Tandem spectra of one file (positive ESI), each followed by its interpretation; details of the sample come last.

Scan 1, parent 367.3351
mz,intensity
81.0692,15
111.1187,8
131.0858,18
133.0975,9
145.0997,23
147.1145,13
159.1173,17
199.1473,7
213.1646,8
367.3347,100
Composition C27H43+; not identified further. Eluted at 676 s.

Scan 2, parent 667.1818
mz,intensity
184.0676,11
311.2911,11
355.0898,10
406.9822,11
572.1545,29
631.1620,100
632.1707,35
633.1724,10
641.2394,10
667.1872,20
Best ion formula, uncertain: C28H36NaO17+. Confidence 0.73. Eluted at 681 s.
Peak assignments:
  406.9822 C14H8NaO13+

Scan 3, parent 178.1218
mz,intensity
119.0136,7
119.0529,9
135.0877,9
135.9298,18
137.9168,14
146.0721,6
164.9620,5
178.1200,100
Best ion formula, uncertain: C11H16NO+. Eluted at 682 s.

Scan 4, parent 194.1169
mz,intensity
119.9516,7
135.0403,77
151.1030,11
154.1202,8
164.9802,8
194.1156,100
C11H16NO2+; most likely C11H15NO2 as [M+H]+. No structure assigned. Eluted at 682 s.

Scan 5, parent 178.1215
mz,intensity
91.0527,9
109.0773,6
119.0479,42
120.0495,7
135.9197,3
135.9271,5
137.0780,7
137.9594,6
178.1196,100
Best ion formula, uncertain: C11H16NO+. A better scan would help confirm this. Confidence 0.69. Eluted at 683 s.
Peak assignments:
  91.0527 C7H7+ (C4H9NO lost)
  119.0479 C8H7O+ (C3H9N lost)
  178.1196 C11H16NO+ (precursor)

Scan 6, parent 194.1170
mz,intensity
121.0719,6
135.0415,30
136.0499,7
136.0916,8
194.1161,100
Best ion formula, uncertain: C11H16NO2+. A better scan would help confirm this. Eluted at 684 s.

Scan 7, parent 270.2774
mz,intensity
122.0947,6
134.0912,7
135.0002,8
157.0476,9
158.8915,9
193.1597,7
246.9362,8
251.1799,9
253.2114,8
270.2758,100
Best ion formula, uncertain: C17H36NO+. A better scan would help confirm this. Eluted at 687 s.

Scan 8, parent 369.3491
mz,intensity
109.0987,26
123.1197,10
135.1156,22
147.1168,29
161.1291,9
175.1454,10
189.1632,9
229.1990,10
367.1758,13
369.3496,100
Best ion formula, uncertain: C27H45+. Eluted at 690 s.

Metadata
Species: Mus musculus
Acquired on: Bruker impact HD (Q-TOF)
Preparation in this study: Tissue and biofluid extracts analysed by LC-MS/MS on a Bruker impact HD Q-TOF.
Study design: Metabolomics of maternal and fetal tissues and biofluids in a mouse maternal immune stimulation (MIA) model at embryonic day 17.5. Dams were injected with saline or poly(I:C), and many organs were sampled to study the fetomaternal metabolome and the microbiome's role.
Time: embryonic day 17.5
Study: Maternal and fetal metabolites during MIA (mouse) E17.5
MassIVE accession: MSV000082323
